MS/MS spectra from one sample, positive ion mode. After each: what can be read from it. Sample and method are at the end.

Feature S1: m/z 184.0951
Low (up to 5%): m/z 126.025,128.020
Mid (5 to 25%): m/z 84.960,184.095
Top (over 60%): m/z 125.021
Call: Ion C7H15NNaO3+, likely [M+Na]+ of C7H15NO3; structure open. This ion alone may not settle the call. Confidence 0.84. Retention time: 0.3 min.
Annotated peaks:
125.021 C4H6NaO3+ (C3H9N lost)
184.095 precursor

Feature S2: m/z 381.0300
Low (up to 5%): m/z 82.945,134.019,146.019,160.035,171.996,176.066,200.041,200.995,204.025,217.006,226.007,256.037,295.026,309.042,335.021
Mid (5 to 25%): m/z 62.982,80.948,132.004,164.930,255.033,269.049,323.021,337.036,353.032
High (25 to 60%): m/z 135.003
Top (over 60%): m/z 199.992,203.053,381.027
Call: Candidate ion formulas, none certain: C11H8F3N4O8+ 0.22. Retention time: 0.3 min.

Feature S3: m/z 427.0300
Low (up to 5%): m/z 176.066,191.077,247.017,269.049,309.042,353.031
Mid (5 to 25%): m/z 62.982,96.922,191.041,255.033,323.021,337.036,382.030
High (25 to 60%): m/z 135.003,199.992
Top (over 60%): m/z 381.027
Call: Candidate ion formulas, none certain: C12H15N2O13S+ 0.25. Retention time: 0.3 min.

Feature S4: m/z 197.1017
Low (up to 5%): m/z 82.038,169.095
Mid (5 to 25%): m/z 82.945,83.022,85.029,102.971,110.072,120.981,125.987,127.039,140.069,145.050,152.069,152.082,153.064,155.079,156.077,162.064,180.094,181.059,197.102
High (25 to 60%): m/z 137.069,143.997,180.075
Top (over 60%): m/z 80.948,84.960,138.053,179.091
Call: Ion C6H14N4NaO2+, likely [M+Na]+ of C6H14N4O2; structure open. Confidence 0.72. Retention time: 0.3 min.
Candidates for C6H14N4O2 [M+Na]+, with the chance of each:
0.31 Arginine, NC(N)=NCCCC(N)C(=O)O
0.69 other
Annotated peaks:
85.029 C4H5O2+ (C2H9N4Na lost)
110.072 C5H8N3+ (CH6NNaO2 lost)
137.069 C5H10N2NaO+ (CH4N2O lost)
138.053 C5H9NNaO2+ (CH5N3 lost)
140.069 C5H11NNaO2+ (CH3N3 lost)
153.064 C5H10N2NaO2+ (CH4N2 lost)
155.079 C5H12N2NaO2+ (CH2N2 lost)
156.077 C6H10N3O2+ (H4NNa lost)
179.091 C6H12N4NaO+ (H2O lost)
180.075 C6H11N3NaO2+ (NH3 lost)
197.102 precursor

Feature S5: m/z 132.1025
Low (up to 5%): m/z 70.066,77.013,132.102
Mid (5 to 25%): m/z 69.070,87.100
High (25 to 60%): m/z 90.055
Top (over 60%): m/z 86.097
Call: Tentatively Leucine, CC(C)CC(N)C(=O)O or a related isomer (C6H13NO2, [M+H]+). Confidence 0.55. Retention time: 0.3 min.
Candidates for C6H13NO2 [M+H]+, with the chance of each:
0.55 Leucine, CC(C)CC(N)C(=O)O
0.06 Isoleucine, CCC(C)C(N)C(=O)O
0.39 other
Annotated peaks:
69.070 C5H9+ (CH5NO2 lost)
70.066 C4H8N+ (C2H6O2 lost)
86.097 C5H12N+ (CH2O2 lost)
90.055 C3H8NO2+ (C3H6 lost)
132.102 precursor

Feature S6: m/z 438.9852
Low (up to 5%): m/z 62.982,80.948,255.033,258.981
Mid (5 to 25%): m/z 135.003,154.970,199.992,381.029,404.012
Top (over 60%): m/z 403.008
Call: Neutral losses: HCl to 403.008. Candidate ion formulas, none certain: C16H13ClNaO9S+ 0.24. Retention time: 0.3 min.

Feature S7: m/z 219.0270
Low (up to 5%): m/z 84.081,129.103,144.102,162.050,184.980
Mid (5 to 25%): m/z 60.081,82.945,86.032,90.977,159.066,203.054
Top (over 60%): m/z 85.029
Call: Low-mass fragments fit 85.029 C4H5O2+. Retention time: 0.3 min.

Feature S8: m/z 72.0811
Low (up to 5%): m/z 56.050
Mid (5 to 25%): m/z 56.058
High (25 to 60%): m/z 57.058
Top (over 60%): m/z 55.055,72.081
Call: Ion formula C4H10N+; adduct and structure open. May be an in-source fragment. Confidence 1.00. Retention time: 0.3 min.
Annotated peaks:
55.055 C4H7+ (NH3 lost)
56.050 C3H6N+ (CH4 lost)
72.081 precursor

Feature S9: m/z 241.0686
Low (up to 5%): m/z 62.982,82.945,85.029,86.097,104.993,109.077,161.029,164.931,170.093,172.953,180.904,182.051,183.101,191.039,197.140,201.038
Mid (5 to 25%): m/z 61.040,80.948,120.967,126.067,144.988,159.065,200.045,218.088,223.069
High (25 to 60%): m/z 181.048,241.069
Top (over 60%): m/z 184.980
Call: Tentative composition C9H14NaO6+. Much of the strong signal is not assigned to this ion. Retention time: 0.3 min.

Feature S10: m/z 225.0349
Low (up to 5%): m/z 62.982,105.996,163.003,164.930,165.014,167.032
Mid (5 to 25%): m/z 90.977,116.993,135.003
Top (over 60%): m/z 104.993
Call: Candidate ion formulas, none certain: C5H9N2O8+ 0.17; C7H14O4PS+ 0.08. Retention time: 0.3 min.

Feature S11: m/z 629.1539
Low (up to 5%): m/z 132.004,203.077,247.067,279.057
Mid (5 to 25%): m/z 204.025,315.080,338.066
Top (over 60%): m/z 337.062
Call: Unassigned. Retention time: 0.4 min.

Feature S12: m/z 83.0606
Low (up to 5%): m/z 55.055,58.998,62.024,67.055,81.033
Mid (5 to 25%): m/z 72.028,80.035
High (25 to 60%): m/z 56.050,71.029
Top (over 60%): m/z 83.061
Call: Ion C4H7N2+, likely [M+H]+ of C4H6N2; structure open. Retention time: 0.4 min.

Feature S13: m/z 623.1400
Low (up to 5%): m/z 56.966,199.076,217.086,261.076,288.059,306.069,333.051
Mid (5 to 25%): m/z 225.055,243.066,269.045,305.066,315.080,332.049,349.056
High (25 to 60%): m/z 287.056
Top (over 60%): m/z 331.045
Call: Candidate ion formulas, none certain: C31H27O14+ 0.71. The first would be C31H26O14 as [M+H]+. Assuming C31H27O14+: assigned ions: 349.056 C16H13O9+, 331.045 C16H11O8+, 305.066 C15H13O7+, 287.056 C15H11O6+, 269.045 C15H9O5+, 261.076 C14H13O5+, 243.066 C14H11O4+, 225.055 C14H9O3+, 199.076 C13H11O2+. Retention time: 0.4 min.

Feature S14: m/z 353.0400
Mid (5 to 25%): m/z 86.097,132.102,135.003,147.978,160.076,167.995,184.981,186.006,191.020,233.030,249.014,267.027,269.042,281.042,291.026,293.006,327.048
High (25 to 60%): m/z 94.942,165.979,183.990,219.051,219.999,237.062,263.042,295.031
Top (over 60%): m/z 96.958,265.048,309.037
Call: Reads as calcium adduct ion (CaC11H16NO8Na+). Confidence 0.62. Retention time: 0.4 min.

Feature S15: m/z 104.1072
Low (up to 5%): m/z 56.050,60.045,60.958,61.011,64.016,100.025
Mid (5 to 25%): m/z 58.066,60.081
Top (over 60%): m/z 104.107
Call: Tentatively Choline, C[N+](C)(C)CCO or a related isomer (C5H14NO, [M]+). Class: Organonitrogen compounds. Confidence 0.66. Retention time: 0.5 min.
Candidates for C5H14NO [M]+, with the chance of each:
0.46 Choline, C[N+](C)(C)CCO
0.54 other
Annotated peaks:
56.050 C3H6N+ (C2H8O lost)
58.066 C3H8N+ (C2H6O lost)
60.045 C2H6NO+ (C3H8 lost)
60.081 C3H10N+ (C2H4O lost)
104.107 precursor

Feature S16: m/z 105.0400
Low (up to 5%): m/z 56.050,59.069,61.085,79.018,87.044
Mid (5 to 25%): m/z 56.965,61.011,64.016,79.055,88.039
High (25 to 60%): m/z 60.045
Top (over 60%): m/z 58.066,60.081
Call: Unassigned. Retention time: 0.5 min.

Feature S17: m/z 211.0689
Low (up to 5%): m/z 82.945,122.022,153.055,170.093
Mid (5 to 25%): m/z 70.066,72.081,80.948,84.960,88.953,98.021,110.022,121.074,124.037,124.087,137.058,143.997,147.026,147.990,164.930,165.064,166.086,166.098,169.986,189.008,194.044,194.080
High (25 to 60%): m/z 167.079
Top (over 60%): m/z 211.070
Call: Tentative composition C7H12N2NaO4+. This scan alone may not settle the call. Retention time: 0.5 min.

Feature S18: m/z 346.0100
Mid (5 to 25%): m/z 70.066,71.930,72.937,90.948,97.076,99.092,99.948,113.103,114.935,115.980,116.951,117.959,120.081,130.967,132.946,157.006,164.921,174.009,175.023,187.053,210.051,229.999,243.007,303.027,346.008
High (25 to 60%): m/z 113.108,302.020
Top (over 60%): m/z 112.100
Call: Reads as iron adduct ion (FeC10H14N2O8+). Confidence 0.61. Retention time: 0.5 min.

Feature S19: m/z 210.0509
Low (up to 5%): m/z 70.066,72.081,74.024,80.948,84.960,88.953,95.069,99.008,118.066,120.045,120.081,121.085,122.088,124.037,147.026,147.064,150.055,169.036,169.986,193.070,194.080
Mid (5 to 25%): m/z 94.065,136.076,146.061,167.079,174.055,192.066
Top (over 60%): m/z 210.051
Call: Low-mass fragments fit 99.008 C4H3O3+, 74.024 C2H4NO2+. Retention time: 0.5 min.

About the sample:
Organism: Mus musculus
Acquired on: Q Exactive
Study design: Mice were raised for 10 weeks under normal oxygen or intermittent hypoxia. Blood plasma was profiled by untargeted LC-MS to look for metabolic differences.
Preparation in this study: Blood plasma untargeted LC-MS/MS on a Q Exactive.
Material: blood plasma
Time: 10 weeks
Study: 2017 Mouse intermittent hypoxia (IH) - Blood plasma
Keywords: intermittent hypoxia, Blood plasma
Repository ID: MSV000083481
